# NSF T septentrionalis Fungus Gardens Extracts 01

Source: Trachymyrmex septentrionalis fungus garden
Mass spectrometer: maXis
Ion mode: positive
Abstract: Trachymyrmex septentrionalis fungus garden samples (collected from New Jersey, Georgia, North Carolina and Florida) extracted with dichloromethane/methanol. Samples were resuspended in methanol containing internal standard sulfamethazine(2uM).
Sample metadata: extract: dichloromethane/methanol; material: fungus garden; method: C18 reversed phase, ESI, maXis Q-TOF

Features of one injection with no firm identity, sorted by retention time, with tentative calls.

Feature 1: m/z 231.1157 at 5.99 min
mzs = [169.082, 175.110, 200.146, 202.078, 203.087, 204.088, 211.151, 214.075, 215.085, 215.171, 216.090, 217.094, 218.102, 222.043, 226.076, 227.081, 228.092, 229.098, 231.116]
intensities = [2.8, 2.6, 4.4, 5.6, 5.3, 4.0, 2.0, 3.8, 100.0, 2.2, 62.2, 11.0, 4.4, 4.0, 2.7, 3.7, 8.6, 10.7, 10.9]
assignment = ["", "", "", "", "", "", "", "", "C17H11+ (loss of CH4)", "", "", "", "", "", "", "", "", "", "C18H15+ precursor"]
-> Ion formula probably C18H15+. The call may need more than this one scan. (p = 0.59)

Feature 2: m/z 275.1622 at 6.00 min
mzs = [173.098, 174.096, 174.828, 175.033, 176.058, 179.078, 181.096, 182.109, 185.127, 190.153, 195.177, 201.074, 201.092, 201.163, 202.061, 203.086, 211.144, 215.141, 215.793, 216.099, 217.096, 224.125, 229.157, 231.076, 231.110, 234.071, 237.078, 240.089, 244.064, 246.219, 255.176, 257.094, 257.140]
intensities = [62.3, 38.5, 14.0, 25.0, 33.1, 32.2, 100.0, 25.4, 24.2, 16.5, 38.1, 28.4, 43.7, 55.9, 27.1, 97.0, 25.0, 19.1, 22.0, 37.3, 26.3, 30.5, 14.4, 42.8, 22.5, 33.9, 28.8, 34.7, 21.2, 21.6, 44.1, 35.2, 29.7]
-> Mass differences fit CH2O2 to 229.157, C2H4O2 to 215.141, C2H2O3 to 201.163.

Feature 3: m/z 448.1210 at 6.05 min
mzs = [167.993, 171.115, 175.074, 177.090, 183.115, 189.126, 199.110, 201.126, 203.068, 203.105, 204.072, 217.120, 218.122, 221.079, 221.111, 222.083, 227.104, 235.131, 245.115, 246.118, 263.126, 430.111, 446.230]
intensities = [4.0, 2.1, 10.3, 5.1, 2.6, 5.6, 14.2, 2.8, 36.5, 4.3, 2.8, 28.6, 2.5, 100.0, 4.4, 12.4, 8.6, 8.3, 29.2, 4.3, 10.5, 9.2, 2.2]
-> No annotation.

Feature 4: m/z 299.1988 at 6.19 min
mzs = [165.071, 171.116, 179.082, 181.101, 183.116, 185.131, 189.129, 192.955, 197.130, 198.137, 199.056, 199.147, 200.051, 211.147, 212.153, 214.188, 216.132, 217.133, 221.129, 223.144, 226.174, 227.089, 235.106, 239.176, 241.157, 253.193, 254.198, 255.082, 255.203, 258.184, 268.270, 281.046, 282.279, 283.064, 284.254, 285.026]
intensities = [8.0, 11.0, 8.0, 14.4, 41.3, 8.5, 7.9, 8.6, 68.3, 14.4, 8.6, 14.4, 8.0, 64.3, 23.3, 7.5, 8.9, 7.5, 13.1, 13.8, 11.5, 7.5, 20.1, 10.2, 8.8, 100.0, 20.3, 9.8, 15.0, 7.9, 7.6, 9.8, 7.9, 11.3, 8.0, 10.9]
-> Ion formula C20H27O2+; adduct and structure open. This scan alone may not settle the call.

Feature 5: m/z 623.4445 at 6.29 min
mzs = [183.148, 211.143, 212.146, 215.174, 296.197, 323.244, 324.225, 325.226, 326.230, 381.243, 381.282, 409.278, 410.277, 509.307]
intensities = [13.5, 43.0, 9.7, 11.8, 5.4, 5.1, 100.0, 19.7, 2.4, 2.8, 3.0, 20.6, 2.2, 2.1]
assignment = ["", "C9H17N5O+•", "", "", "C15H26N3O3+", "", "", "", "", "", "", "C16H37N6O6+", "", ""]
-> [M+H]+ of C32H58N6O6; a weak lead is CCC(C)C(NC(=O)C1CCCN1)C(=O)NC(CC(C)C)C(=O)NC(C)(C)C(=O)N1CCCC1C(=O)NC(CO)CC(C)C or something close to it. Likely class: Polypeptides. (p = 0.51).
Structure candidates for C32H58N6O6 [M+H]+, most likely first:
  CCC(C)C(NC(=O)C1CCCN1)C(=O)NC(CC(C)C)C(=O)NC(C)(C)C(=O)N1CCCC1C(=O)NC(CO)CC(C)C 16%
  CC(C)CC(CO)NC(=O)C1CCCN1C(=O)C(C)(C)NC(=O)C(CC(C)C)NC(=O)C1CCCN1C(=O)C(N)CC(C)C (in silico) 3%
  other 81%

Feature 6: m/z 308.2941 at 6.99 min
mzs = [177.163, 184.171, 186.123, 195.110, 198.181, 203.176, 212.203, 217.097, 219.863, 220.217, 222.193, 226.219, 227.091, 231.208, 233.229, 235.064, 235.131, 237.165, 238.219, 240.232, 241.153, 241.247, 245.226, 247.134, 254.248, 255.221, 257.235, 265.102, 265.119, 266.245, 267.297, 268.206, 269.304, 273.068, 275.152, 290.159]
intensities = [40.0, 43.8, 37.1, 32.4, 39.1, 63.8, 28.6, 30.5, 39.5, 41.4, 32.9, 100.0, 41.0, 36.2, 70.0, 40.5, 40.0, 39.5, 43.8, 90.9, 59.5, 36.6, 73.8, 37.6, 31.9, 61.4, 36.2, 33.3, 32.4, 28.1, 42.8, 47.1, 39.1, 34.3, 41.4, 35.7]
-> Ion formula probably C20H38NO+. This scan alone may not settle the call. Much of the strong signal is not assigned to this ion.

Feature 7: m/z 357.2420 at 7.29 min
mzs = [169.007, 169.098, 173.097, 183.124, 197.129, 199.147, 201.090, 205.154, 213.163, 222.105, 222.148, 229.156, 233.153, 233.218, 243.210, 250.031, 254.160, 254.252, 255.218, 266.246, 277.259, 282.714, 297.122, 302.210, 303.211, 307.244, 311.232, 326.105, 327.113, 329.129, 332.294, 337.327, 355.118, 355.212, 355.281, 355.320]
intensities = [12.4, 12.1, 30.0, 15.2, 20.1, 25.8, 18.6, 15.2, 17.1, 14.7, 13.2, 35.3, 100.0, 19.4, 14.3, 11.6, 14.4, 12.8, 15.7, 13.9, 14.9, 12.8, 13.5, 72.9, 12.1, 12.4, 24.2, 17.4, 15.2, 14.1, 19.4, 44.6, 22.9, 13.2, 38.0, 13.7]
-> Ion formula probably C23H33O3+. Much of the strong signal is not assigned to this ion.

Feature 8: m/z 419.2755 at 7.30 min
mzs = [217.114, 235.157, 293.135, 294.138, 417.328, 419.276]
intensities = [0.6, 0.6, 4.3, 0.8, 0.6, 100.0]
assignment = ["", "", "C14H22NaO5+", "", "", "C23H40NaO5+ precursor"]
-> Ion formula probably C23H40NaO5+. (p = 0.52)

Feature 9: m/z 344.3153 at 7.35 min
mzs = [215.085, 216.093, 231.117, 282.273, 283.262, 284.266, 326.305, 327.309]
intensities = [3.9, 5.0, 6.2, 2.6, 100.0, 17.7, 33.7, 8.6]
assignment = ["", "", "", "", "C18H35O2+ (loss of C2H7NO)", "", "C20H40NO2+ (loss of H2O)", ""]
-> [M+H]+ of C20H41NO3; a weak lead is N,N-bis(2-hydroxyethyl)hexadecanamide, CCCCCCCCCCCCCCCC(=O)N(CCO)CCO or something close to it. (p = 0.51).
Structure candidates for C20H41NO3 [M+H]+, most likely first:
  N,N-bis(2-hydroxyethyl)hexadecanamide, CCCCCCCCCCCCCCCC(=O)N(CCO)CCO 39%
  other 61%

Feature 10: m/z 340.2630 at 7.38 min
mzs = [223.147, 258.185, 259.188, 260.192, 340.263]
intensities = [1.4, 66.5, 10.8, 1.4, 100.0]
assignment = ["", "C17H24NO+ (loss of C6H10)", "", "", "C23H34NO+ precursor"]
-> Ion C23H34NO+, likely [M+H]+ of C23H33NO; structure open. (p = 0.75)

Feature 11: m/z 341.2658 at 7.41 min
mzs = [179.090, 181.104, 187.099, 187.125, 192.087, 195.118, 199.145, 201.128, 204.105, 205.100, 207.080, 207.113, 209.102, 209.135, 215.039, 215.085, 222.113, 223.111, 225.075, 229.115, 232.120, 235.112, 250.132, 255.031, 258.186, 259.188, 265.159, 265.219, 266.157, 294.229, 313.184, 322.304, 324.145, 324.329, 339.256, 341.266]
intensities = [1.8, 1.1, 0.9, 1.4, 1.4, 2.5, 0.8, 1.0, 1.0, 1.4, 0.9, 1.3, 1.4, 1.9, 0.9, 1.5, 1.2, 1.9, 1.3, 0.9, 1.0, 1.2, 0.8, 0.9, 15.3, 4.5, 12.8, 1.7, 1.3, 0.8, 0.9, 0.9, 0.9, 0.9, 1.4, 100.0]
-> Ion formula probably C23H34NO+. What was isolated is the M+1 isotope of that ion.

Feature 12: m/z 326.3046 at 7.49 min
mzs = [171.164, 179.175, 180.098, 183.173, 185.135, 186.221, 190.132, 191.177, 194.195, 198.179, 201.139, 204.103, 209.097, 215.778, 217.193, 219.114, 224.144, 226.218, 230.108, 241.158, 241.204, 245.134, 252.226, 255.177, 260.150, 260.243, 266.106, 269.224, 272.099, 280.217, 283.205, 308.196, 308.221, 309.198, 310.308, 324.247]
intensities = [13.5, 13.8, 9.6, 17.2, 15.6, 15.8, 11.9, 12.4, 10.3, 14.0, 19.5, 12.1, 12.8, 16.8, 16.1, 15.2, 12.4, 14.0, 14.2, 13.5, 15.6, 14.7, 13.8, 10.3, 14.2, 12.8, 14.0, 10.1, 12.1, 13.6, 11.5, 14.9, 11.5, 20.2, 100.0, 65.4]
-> Ion formula C20H40NO2+; adduct and structure open.

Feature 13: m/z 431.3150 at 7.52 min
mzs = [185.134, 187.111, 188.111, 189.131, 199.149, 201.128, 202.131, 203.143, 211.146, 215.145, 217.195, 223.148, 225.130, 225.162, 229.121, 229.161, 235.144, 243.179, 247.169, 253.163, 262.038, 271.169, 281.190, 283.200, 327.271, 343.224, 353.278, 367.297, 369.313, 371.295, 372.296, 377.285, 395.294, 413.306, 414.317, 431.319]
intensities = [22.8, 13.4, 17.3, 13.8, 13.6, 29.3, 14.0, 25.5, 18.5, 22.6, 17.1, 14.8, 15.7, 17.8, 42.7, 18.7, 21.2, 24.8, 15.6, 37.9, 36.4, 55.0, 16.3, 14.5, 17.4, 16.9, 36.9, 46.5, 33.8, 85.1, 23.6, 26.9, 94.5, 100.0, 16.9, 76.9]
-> Mass differences fit 2 H2O to 395.294, C2H4O2 to 371.295.

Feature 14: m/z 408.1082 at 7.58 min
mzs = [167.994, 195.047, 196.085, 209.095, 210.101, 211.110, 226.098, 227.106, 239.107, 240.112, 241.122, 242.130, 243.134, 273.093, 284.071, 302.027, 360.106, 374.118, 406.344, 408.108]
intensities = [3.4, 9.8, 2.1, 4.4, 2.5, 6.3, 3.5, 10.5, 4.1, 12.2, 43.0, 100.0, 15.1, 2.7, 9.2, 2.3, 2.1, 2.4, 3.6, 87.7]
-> Tentative formulas, best first: C17H23NNaO7S+ 0.12.

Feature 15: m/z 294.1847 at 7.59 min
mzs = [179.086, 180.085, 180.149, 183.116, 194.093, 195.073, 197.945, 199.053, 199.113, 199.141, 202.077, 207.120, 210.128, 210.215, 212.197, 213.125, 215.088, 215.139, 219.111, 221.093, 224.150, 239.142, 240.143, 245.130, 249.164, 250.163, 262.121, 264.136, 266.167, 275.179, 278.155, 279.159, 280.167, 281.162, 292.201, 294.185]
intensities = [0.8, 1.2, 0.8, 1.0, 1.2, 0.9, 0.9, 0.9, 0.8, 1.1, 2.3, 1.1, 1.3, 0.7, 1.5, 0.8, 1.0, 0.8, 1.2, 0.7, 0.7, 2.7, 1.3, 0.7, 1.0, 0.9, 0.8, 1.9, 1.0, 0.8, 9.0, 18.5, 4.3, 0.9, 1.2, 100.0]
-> Ion formula probably C20H24NO+.

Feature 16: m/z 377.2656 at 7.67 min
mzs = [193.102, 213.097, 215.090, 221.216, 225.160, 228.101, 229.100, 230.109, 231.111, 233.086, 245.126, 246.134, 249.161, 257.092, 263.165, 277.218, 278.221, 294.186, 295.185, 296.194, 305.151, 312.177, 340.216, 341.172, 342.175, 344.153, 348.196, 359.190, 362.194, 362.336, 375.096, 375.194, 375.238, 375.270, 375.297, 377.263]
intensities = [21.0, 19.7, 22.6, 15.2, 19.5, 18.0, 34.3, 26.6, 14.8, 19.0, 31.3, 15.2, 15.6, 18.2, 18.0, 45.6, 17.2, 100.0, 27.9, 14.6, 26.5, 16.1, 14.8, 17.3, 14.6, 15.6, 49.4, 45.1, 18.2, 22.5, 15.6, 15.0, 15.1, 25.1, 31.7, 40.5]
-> Ion formula probably C21H38NaO4+. Another ion of the same compound would help confirm this. Much of the strong signal is not assigned to this ion.
